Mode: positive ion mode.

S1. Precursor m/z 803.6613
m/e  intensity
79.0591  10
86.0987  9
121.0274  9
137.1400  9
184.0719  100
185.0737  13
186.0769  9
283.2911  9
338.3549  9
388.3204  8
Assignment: Best ion formula, uncertain: C45H92N2O7P+. Retention time: 7.7 min.
Peak formulas, by exact mass: m/z 121.0274 C7H5O2+; m/z 184.0719 C5H15NO4P+; m/z 388.3204 C25H42NO2+

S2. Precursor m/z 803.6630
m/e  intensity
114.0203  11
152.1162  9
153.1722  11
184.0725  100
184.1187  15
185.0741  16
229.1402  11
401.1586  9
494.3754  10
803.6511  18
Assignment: Best ion formula, uncertain: C45H92N2O7P+. Retention time: 7.9 min.
Peak formulas, by exact mass: m/z 184.0725 C5H15NO4P+

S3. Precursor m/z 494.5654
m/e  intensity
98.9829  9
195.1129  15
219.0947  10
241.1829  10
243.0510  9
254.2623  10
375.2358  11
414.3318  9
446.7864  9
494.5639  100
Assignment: Best ion formula, uncertain: C34H72N+. Retention time: 8.4 min.

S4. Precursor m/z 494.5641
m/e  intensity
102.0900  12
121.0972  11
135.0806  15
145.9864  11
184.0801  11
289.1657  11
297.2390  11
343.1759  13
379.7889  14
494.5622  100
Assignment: Best ion formula, uncertain: C34H72N+. This scan alone may not settle the call. Much of the strong signal is not assigned to this ion. Retention time: 8.6 min.

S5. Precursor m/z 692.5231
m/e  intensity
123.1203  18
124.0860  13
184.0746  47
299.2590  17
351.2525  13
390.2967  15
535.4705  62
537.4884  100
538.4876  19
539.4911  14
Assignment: Best ion formula, uncertain: C37H75NO8P+. Likely class: Glycerophospholipids. Retention time: 8.8 min.
Peak formulas, by exact mass: m/z 184.0746 C12H10NO+; m/z 299.2590 C18H35O3+; m/z 351.2525 C21H35O4+; m/z 535.4705 C34H63O4+; m/z 537.4884 C34H65O4+

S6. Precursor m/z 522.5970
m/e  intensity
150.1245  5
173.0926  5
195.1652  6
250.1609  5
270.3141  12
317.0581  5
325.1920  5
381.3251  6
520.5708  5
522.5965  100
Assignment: Best ion formula, uncertain: C36H76N+. Retention time: 9.2 min.

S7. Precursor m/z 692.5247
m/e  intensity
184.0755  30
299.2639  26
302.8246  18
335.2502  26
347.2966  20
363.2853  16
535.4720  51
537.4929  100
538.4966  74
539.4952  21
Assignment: Composition C37H75NO8P+; not identified further. Likely class: Glycerophospholipids. Retention time: 9.3 min.
Peak formulas, by exact mass: m/z 184.0755 C12H10NO+; m/z 347.2966 C23H39O2+; m/z 535.4720 C34H63O4+

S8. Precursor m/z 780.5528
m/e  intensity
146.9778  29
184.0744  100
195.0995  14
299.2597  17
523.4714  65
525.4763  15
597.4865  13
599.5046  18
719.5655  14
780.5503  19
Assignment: Best ion formula, uncertain: C44H79NO8P+. Likely class: Glycerophospholipids. Retention time: 9.3 min.
Peak formulas, by exact mass: m/z 523.4714 C33H63O4+; m/z 599.5046 C39H67O4+; m/z 780.5503 C44H79NO8P+ precursor

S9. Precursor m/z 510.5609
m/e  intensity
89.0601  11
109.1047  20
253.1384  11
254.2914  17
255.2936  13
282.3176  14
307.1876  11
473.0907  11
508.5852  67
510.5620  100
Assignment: Best ion formula, uncertain: C34H72NO+. Much of the strong signal is not assigned to this ion. Retention time: 9.5 min.

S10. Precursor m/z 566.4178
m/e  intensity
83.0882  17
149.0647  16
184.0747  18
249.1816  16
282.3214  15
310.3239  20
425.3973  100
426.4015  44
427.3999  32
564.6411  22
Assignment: Best ion formula, uncertain: C29H61NO7P+. Retention time: 9.7 min.

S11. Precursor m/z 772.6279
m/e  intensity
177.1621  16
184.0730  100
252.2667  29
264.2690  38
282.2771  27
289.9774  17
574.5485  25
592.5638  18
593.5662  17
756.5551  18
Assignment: A weak lead: PC O-36:2, C44H86NO7P, [M+H]+. This scan alone may not settle the call. Retention time: 9.8 min.
Peak formulas, by exact mass: m/z 177.1621 C13H21+; m/z 184.0730 C5H15NO4P+; m/z 252.2667 C17H34N+; m/z 264.2690 C18H34N+; m/z 282.2771 C18H36NO+; m/z 592.5638 C38H74NO3+; m/z 593.5662 C42H73O+

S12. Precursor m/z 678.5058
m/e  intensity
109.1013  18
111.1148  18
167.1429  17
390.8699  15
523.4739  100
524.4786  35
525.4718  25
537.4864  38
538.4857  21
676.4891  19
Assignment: Best ion formula, uncertain: C36H73NO8P+. Retention time: 10.4 min.

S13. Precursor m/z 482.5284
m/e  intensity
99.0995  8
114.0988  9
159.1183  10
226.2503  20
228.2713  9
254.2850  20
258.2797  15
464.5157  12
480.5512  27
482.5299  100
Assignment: Composition C32H68NO+; not identified further. This scan alone may not settle the call. Retention time: 11.1 min.

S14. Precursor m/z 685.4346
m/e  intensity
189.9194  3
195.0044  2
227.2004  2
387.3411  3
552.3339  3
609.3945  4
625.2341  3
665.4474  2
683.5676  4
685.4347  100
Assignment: Composition C42H63NaO4P+; not identified further. This ion alone may not settle the call. Retention time: 11.5 min.

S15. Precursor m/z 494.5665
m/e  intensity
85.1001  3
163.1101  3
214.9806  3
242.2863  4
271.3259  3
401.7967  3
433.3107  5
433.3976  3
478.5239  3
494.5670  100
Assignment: Best ion formula, uncertain: C34H72N+. Retention time: 11.5 min.

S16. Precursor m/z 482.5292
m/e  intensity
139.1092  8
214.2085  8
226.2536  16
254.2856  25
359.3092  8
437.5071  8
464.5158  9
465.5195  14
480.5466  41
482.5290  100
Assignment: Composition C32H68NO+; not identified further. This scan alone may not settle the call. Retention time: 11.7 min.

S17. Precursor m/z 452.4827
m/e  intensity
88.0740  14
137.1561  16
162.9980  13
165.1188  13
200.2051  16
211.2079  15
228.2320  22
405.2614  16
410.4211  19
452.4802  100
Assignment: Best ion formula, uncertain: C30H62NO+. Much of the strong signal is not assigned to this ion. Retention time: 12.0 min.

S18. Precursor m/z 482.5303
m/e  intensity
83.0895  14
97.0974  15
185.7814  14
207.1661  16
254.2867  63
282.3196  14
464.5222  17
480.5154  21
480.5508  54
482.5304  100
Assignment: Composition C32H68NO+; not identified further. This scan alone may not settle the call. Much of the strong signal is not assigned to this ion. Retention time: 12.7 min.

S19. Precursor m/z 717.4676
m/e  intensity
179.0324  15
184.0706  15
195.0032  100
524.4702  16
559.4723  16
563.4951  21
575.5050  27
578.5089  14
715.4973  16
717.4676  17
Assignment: Best ion formula, uncertain: C36H71NaO10P+. Retention time: 13.1 min.
Peak formulas, by exact mass: m/z 195.0032 C3H9NaO6P+; m/z 559.4723 C34H64NaO4+; m/z 717.4676 C36H71NaO10P+ precursor

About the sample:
Instrument: maXis
Study design: Pseudomonas aeruginosa strains were grown as cultures with or without bicarbonate, and the agar medium was sampled at positions through its depth and width (3D sectioning) for metabolomics. The design compares several strains (PAO1, PA14, and two cystic fibrosis isolates) with and without bicarbonate, along with medium controls.
Run type: medium control
Data set: Bicarbonate and Pseudomonas 3D
